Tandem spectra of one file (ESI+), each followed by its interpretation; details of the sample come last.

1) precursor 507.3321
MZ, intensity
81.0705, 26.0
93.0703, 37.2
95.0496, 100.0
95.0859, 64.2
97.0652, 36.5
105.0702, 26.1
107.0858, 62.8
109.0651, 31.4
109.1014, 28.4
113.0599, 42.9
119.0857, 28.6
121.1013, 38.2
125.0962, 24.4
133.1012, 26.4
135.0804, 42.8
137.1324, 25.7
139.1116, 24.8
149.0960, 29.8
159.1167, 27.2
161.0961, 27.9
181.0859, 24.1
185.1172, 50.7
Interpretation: Candidate ion formulas, none certain: C29H47O7+ (100% of fragment height). The first would be C29H46O7 as [M+H]+. Assuming C29H47O7+: peaks explained: 185.1172 C10H17O3+, 181.0859 C10H13O3+, 161.0961 C11H13O+, 159.1167 C12H15+, 149.0960 C10H13O+, 139.1116 C9H15O+, 137.1324 C10H17+, 135.0804 C9H11O+, 133.1012 C10H13+, 125.0962 C8H13O+, 121.1013 C9H13+, 119.0857 C9H11+, 113.0599 C6H9O2+, 109.1014 C8H13+, 109.0651 C7H9O+, 107.0858 C8H11+, 105.0702 C8H9+, 97.0652 C6H9O+, 95.0859 C7H11+, 95.0496 C6H7O+, 93.0703 C7H9+, 81.0705 C6H9+. tR 10.7 min.

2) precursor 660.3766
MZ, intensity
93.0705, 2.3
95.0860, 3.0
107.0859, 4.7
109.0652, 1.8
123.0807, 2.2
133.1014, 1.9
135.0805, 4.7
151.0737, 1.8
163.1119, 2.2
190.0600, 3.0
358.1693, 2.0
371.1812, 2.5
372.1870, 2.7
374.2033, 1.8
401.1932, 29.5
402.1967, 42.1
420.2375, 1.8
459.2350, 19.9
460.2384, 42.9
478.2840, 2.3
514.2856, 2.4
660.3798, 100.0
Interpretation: By mass alone: 163.1119 C11H15O+, 135.0805 C9H11O+, 123.0807 C8H11O+, 107.0859 C8H11+, 95.0860 C7H11+, 93.0705 C7H9+. tR 10.7 min.

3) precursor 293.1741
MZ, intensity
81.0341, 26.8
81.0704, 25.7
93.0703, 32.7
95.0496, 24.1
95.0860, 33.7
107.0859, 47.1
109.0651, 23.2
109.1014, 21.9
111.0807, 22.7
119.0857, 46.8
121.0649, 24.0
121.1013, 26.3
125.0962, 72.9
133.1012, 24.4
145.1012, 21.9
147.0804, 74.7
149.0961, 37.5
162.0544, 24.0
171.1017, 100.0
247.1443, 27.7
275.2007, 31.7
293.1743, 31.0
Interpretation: Candidate ion formulas, none certain: C17H25O4+ (87% of fragment height). The first would be C17H24O4 as [M+H]+. Assuming C17H25O4+: peaks explained: 171.1017 C9H15O3+, 149.0961 C10H13O+, 147.0804 C10H11O+, 145.1012 C11H13+, 133.1012 C10H13+, 125.0962 C8H13O+, 121.1013 C9H13+, 121.0649 C8H9O+, 119.0857 C9H11+, 111.0807 C7H11O+, 109.1014 C8H13+, 109.0651 C7H9O+, 107.0859 C8H11+, 95.0860 C7H11+, 95.0496 C6H7O+, 93.0703 C7H9+, 81.0704 C6H9+, 81.0341 C5H5O+. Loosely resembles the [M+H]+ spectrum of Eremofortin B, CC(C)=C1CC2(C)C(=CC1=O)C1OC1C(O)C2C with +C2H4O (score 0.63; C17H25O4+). tR 10.8 min.

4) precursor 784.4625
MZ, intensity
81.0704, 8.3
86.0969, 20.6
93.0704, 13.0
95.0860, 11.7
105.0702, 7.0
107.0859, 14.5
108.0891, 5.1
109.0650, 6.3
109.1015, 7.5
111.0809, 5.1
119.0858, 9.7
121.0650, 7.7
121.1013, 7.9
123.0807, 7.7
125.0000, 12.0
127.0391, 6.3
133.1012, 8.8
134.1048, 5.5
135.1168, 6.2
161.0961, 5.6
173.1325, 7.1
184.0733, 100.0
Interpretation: By mass alone: 173.1325 C13H17+, 161.0961 C11H13O+, 135.1168 C10H15+, 133.1012 C10H13+, 127.0391 C6H7O3+, 123.0807 C8H11O+, 121.1013 C9H13+, 121.0650 C8H9O+, 119.0858 C9H11+, 111.0809 C7H11O+, 109.1015 C8H13+, 109.0650 C7H9O+, 107.0859 C8H11+, 105.0702 C8H9+, 95.0860 C7H11+, 93.0704 C7H9+, 86.0969 C5H12N+, 81.0704 C6H9+. tR 10.8 min.

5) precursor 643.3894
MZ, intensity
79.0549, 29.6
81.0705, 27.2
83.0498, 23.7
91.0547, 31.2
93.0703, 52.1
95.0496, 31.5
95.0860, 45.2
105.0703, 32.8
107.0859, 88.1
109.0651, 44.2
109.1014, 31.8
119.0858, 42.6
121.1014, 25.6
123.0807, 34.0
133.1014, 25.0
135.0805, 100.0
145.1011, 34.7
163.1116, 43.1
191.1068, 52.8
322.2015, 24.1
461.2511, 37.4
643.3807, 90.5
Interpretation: By mass alone: 163.1116 C11H15O+, 145.1011 C11H13+, 135.0805 C9H11O+, 133.1014 C10H13+, 123.0807 C8H11O+, 121.1014 C9H13+, 119.0858 C9H11+, 109.1014 C8H13+, 109.0651 C7H9O+, 107.0859 C8H11+, 105.0703 C8H9+, 95.0860 C7H11+, 95.0496 C6H7O+, 93.0703 C7H9+, 91.0547 C7H7+. Often a marker: 91.0547 (benzyl or tropylium); isomers are possible. tR 10.8 min.

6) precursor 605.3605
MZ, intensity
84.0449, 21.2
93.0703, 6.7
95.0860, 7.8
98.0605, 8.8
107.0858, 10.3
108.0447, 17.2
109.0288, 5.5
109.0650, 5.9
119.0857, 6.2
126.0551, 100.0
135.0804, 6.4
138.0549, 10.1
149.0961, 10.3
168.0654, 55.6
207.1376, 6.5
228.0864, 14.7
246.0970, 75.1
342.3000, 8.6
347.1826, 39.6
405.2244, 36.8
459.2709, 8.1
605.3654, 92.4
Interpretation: By mass alone: 168.0654 C8H10NO3+, 149.0961 C10H13O+, 138.0549 C7H8NO2+, 135.0804 C9H11O+, 126.0551 C6H8NO2+, 119.0857 C9H11+, 109.0650 C7H9O+, 109.0288 C6H5O2+, 108.0447 C6H6NO+, 107.0858 C8H11+, 98.0605 C5H8NO+, 95.0860 C7H11+, 93.0703 C7H9+, 84.0449 C4H6NO+. Often a marker: 84.0449 (glutamate or glutamine fragment); isomers are possible. tR 10.9 min.

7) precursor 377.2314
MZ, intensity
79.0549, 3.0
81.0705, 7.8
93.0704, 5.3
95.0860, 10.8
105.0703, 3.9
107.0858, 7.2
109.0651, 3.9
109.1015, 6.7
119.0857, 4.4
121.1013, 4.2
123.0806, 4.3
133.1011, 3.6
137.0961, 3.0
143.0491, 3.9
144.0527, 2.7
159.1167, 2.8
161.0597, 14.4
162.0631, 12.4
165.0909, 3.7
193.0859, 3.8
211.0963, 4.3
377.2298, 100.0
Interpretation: By mass alone: 159.1167 C12H15+, 137.0961 C9H13O+, 133.1011 C10H13+, 123.0806 C8H11O+, 121.1013 C9H13+, 119.0857 C9H11+, 109.1015 C8H13+, 109.0651 C7H9O+, 107.0858 C8H11+, 105.0703 C8H9+, 95.0860 C7H11+, 93.0704 C7H9+, 81.0705 C6H9+. tR 10.8 min.

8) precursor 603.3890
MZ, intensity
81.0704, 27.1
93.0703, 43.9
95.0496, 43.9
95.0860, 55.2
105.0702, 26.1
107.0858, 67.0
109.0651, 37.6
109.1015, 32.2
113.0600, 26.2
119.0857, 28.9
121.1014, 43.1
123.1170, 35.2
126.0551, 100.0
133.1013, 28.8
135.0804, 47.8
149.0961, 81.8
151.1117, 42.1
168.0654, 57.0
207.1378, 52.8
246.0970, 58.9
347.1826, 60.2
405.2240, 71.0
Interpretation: Best ion formula, uncertain: C35H55O8+. (p = 0.63). tR 11.0 min.
Peak formulas, by exact mass: 207.1378 C13H19O2+; 151.1117 C10H15O+; 149.0961 C10H13O+; 135.0804 C9H11O+; 133.1013 C10H13+; 123.1170 C9H15+; 121.1014 C9H13+; 119.0857 C9H11+; 113.0600 C6H9O2+; 109.1015 C8H13+; 109.0651 C7H9O+; 107.0858 C8H11+; 105.0702 C8H9+; 95.0860 C7H11+; 95.0496 C6H7O+; 93.0703 C7H9+; 81.0704 C6H9+

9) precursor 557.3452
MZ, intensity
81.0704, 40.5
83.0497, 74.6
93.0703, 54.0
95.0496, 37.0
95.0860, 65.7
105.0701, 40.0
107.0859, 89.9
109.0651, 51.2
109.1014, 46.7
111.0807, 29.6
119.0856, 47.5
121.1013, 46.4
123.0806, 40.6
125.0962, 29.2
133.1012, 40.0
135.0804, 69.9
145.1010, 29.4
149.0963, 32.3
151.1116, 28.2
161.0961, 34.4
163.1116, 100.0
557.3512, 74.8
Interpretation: Likely formula C33H48O7 ([M+H]+, ion C33H49O7+). (p = 0.81). tR 10.7 min.
Possible structures for C33H48O7 [M+H]+ (probability): Kazusamycin, CCC(C=CC1OC(=O)C=CC1C)=CC(C)CC=CC(C)=CC(CO)C(=O)C(C)C(O)C(C)CC(C)=CC(=O)O 0.10; none of these 0.90
Peak formulas, by exact mass: 557.3512 C33H49O7+ precursor; 163.1116 C11H15O+; 161.0961 C11H13O+; 151.1116 C10H15O+; 149.0963 C10H13O+; 145.1010 C11H13+; 135.0804 C9H11O+; 133.1012 C10H13+; 125.0962 C8H13O+; 123.0806 C8H11O+; 121.1013 C9H13+; 119.0856 C9H11+; 111.0807 C7H11O+; 109.1014 C8H13+; 109.0651 C7H9O+; 107.0859 C8H11+; 105.0701 C8H9+; 95.0860 C7H11+; 95.0496 C6H7O+; 93.0703 C7H9+; 83.0497 C5H7O+; 81.0704 C6H9+

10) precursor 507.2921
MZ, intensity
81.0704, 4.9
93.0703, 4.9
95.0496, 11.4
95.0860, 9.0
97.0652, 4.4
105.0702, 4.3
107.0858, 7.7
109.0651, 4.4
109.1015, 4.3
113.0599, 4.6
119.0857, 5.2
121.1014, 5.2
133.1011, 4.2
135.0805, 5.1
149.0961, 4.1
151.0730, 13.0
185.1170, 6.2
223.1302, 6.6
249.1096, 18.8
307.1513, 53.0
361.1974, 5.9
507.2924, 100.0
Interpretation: By mass alone: 149.0961 C10H13O+, 135.0805 C9H11O+, 133.1011 C10H13+, 121.1014 C9H13+, 119.0857 C9H11+, 113.0599 C6H9O2+, 109.1015 C8H13+, 109.0651 C7H9O+, 107.0858 C8H11+, 105.0702 C8H9+, 97.0652 C6H9O+, 95.0860 C7H11+, 95.0496 C6H7O+, 93.0703 C7H9+, 81.0704 C6H9+. Candidate ion formulas, none certain: C26H44NaO8+ (96% of fragment height). tR 10.6 min.

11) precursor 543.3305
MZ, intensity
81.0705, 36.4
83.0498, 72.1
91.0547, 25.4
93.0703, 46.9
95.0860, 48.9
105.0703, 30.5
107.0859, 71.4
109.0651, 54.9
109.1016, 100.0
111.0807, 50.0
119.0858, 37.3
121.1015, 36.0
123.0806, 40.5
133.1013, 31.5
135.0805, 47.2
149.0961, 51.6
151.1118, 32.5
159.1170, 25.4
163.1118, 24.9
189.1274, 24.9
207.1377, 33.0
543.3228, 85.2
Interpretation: By mass alone: 163.1118 C11H15O+, 159.1170 C12H15+, 151.1118 C10H15O+, 149.0961 C10H13O+, 135.0805 C9H11O+, 133.1013 C10H13+, 123.0806 C8H11O+, 121.1015 C9H13+, 119.0858 C9H11+, 111.0807 C7H11O+, 109.1016 C8H13+, 109.0651 C7H9O+, 107.0859 C8H11+, 105.0703 C8H9+, 95.0860 C7H11+, 93.0703 C7H9+, 91.0547 C7H7+, 81.0705 C6H9+. Often a marker: 91.0547 (benzyl or tropylium); isomers are possible. tR 10.7 min.

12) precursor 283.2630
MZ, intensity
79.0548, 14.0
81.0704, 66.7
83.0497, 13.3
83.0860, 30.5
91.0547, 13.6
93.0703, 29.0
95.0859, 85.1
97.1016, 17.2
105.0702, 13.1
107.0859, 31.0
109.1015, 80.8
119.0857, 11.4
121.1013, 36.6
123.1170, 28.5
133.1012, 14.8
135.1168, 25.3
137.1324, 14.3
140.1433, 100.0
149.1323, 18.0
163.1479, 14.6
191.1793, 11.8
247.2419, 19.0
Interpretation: Ion formula C18H35O2+; adduct and structure open. Class: Fatty Acyls. (p = 1.00). tR 10.9 min.
Peak formulas, by exact mass: 247.2419 C18H31+; 149.1323 C11H17+; 137.1324 C10H17+; 135.1168 C10H15+; 133.1012 C10H13+; 123.1170 C9H15+; 121.1013 C9H13+; 119.0857 C9H11+; 109.1015 C8H13+; 107.0859 C8H11+; 105.0702 C8H9+; 97.1016 C7H13+; 95.0859 C7H11+; 93.0703 C7H9+; 91.0547 C7H7+; 83.0860 C6H11+; 83.0497 C5H7O+; 81.0704 C6H9+; 79.0548 C6H7+

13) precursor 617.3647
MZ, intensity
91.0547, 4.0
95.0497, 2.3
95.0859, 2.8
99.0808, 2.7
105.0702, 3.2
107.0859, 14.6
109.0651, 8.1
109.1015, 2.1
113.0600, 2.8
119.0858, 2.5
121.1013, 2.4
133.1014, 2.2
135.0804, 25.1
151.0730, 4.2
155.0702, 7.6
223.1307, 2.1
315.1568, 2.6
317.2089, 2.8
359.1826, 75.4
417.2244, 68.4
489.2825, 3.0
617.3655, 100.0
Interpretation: Best ion formula, uncertain: C33H54NaO9+. (p = 0.59). tR 10.8 min.
Peak formulas, by exact mass: 617.3655 C33H54NaO9+ precursor; 417.2244 C22H34NaO6+; 359.1826 C19H28NaO5+; 155.0702 C8H11O3+; 151.0730 C7H12NaO2+; 135.0804 C9H11O+; 109.0651 C7H9O+; 107.0859 C8H11+; 105.0702 C8H9+; 91.0547 C7H7+

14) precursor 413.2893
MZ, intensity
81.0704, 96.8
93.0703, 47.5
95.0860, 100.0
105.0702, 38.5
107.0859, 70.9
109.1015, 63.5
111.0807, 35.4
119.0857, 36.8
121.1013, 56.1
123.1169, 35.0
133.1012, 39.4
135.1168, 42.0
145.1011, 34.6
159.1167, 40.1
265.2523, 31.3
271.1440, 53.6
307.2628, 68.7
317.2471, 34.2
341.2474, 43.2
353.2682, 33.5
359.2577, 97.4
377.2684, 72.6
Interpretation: Likely formula C23H40O6 ([M+H]+, ion C23H41O6+). (p = 0.82). tR 10.9 min.
Peak formulas, by exact mass: 377.2684 C23H37O4+; 359.2577 C23H35O3+; 353.2682 C21H37O4+; 341.2474 C23H33O2+; 317.2471 C21H33O2+; 307.2628 C20H35O2+; 265.2523 C18H33O+; 159.1167 C12H15+; 145.1011 C11H13+; 135.1168 C10H15+; 133.1012 C10H13+; 123.1169 C9H15+; 121.1013 C9H13+; 119.0857 C9H11+; 111.0807 C7H11O+; 109.1015 C8H13+; 107.0859 C8H11+; 105.0702 C8H9+; 95.0860 C7H11+; 93.0703 C7H9+; 81.0704 C6H9+

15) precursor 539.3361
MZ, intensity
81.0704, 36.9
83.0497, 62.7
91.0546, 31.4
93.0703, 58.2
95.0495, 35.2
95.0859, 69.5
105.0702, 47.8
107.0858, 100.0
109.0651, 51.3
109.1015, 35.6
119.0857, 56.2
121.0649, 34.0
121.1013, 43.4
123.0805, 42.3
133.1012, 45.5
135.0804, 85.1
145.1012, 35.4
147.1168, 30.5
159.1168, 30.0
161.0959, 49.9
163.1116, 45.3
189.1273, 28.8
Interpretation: Best ion formula, uncertain: C33H47O6+. (p = 0.79). tR 11.0 min.
Peak formulas, by exact mass: 189.1273 C13H17O+; 163.1116 C11H15O+; 161.0959 C11H13O+; 159.1168 C12H15+; 147.1168 C11H15+; 145.1012 C11H13+; 135.0804 C9H11O+; 133.1012 C10H13+; 123.0805 C8H11O+; 121.1013 C9H13+; 121.0649 C8H9O+; 119.0857 C9H11+; 109.1015 C8H13+; 109.0651 C7H9O+; 107.0858 C8H11+; 105.0702 C8H9+; 95.0859 C7H11+; 95.0495 C6H7O+; 93.0703 C7H9+; 91.0546 C7H7+; 83.0497 C5H7O+; 81.0704 C6H9+

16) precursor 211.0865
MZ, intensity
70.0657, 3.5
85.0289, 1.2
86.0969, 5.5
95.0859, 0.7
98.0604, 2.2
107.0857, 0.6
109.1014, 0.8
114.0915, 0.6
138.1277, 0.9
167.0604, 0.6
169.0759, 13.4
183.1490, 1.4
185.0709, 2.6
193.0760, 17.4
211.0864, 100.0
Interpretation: Likely 1-acetyl beta carboline, CC(=O)c1nccc2c1[nH]c1ccccc12 (C13H10N2O, [M+H]+). (p = 0.72). tR 10.8 min.
Possible structures for C13H10N2O [M+H]+ (probability): 1-acetyl beta carboline, CC(=O)c1nccc2c1[nH]c1ccccc12 0.72; 1-(9H-pyrido[3,4-b]indol-4-yl)ethanone, CC(=O)c1cncc2[nH]c3ccccc3c12 0.05; none of these 0.23
Peak formulas, by exact mass: 211.0864 C13H11N2O+ precursor; 193.0760 C13H9N2+; 185.0709 C11H9N2O+; 169.0759 C11H9N2+

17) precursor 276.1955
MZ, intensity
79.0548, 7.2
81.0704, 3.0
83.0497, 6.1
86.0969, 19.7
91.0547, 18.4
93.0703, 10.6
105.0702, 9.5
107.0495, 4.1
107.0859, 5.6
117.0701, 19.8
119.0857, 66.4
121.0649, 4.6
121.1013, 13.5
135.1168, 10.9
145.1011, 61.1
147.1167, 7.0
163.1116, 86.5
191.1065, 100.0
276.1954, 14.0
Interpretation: Likely formula C17H25NO2 ([M+H]+, ion C17H26NO2+). (p = 0.88). tR 10.7 min.
Peak formulas, by exact mass: 276.1954 C17H26NO2+ precursor; 191.1065 C12H15O2+; 163.1116 C11H15O+; 147.1167 C11H15+; 145.1011 C11H13+; 135.1168 C10H15+; 121.1013 C9H13+; 121.0649 C8H9O+; 119.0857 C9H11+; 117.0701 C9H9+; 107.0859 C8H11+; 107.0495 C7H7O+; 105.0702 C8H9+; 93.0703 C7H9+; 91.0547 C7H7+; 86.0969 C5H12N+; 83.0497 C5H7O+; 79.0548 C6H7+

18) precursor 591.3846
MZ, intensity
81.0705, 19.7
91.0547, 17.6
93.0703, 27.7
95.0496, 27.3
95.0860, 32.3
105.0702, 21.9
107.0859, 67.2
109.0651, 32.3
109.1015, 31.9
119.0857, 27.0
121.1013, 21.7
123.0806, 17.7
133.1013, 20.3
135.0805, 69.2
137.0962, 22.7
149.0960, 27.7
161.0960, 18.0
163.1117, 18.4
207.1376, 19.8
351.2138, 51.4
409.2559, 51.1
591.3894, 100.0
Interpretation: By mass alone: 163.1117 C11H15O+, 161.0960 C11H13O+, 149.0960 C10H13O+, 137.0962 C9H13O+, 135.0805 C9H11O+, 133.1013 C10H13+, 123.0806 C8H11O+, 121.1013 C9H13+, 119.0857 C9H11+, 109.1015 C8H13+, 109.0651 C7H9O+, 107.0859 C8H11+, 105.0702 C8H9+, 95.0860 C7H11+, 95.0496 C6H7O+, 93.0703 C7H9+, 91.0547 C7H7+. Often a marker: 91.0547 (benzyl or tropylium); isomers are possible. Candidate ion formulas, none certain: C29H55N2O10+ (96% of fragment height). tR 10.9 min.

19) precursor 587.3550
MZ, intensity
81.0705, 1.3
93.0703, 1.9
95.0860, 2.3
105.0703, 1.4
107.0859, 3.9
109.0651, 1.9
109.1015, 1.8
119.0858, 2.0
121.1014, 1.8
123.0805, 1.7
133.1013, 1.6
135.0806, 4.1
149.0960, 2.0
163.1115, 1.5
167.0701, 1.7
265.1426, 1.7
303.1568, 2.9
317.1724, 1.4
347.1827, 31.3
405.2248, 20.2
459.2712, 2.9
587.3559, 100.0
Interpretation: By mass alone: 149.0960 C10H13O+, 135.0806 C9H11O+, 123.0805 C8H11O+, 121.1014 C9H13+, 119.0858 C9H11+, 109.1015 C8H13+, 109.0651 C7H9O+, 107.0859 C8H11+, 95.0860 C7H11+, 93.0703 C7H9+. Candidate ion formulas, none certain: C27H56O11P+ (96% of fragment height); C32H52NaO8+ (96% of fragment height). tR 10.7 min.

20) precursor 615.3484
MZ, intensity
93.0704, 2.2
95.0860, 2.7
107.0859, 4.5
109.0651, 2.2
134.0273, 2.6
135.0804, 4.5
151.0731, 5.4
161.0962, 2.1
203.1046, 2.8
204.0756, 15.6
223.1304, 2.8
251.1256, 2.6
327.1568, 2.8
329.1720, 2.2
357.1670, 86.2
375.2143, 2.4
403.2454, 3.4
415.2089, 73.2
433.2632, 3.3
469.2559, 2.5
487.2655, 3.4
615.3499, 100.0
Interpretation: Likely formula C33H52O9 ([M+Na]+, ion C33H52NaO9+). (p = 0.79). tR 10.7 min.
Peak formulas, by exact mass: 615.3499 C33H52NaO9+ precursor; 415.2089 C22H32NaO6+; 357.1670 C19H26NaO5+; 204.0756 C10H13NaO3+•; 151.0731 C7H12NaO2+; 135.0804 C9H11O+; 107.0859 C8H11+

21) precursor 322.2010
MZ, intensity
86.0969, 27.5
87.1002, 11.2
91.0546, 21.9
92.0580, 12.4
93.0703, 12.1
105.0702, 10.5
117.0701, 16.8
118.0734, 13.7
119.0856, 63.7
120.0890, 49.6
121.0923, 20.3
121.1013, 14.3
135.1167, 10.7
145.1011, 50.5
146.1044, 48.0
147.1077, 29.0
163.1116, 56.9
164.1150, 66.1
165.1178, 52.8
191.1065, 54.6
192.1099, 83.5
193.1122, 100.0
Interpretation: Ion formula C18H28NO4+; adduct and structure open. Some main peaks are unassigned, so the spectrum may be mixed. tR 10.7 min.

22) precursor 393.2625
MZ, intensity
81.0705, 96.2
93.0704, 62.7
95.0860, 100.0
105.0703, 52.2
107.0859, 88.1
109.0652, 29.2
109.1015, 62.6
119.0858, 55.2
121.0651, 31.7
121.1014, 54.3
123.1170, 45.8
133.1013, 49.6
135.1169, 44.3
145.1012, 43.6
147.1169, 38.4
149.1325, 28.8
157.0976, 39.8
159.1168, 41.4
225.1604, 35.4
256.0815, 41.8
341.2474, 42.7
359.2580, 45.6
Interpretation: Best ion formula, uncertain: C23H37O5+. (p = 0.75). tR 10.8 min.
Peak formulas, by exact mass: 159.1168 C12H15+; 149.1325 C11H17+; 147.1169 C11H15+; 145.1012 C11H13+; 135.1169 C10H15+; 133.1013 C10H13+; 123.1170 C9H15+; 121.1014 C9H13+; 121.0651 C8H9O+; 119.0858 C9H11+; 109.1015 C8H13+; 109.0652 C7H9O+; 107.0859 C8H11+; 105.0703 C8H9+; 95.0860 C7H11+; 93.0704 C7H9+; 81.0705 C6H9+

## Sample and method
Species: Streptomyces scabiei
Instrument: Q Exactive
Study design: Streptomyces scabiei 87.22 was grown on three media (modified MYM, YMS and OBA) and extracted with ethyl acetate. Medium-only controls were run alongside cultures to separate strain metabolites from medium background.
Extract: ethyl acetate
Medium: modified MYM agar
Strain: 87.22
Genotype: wild type
Project: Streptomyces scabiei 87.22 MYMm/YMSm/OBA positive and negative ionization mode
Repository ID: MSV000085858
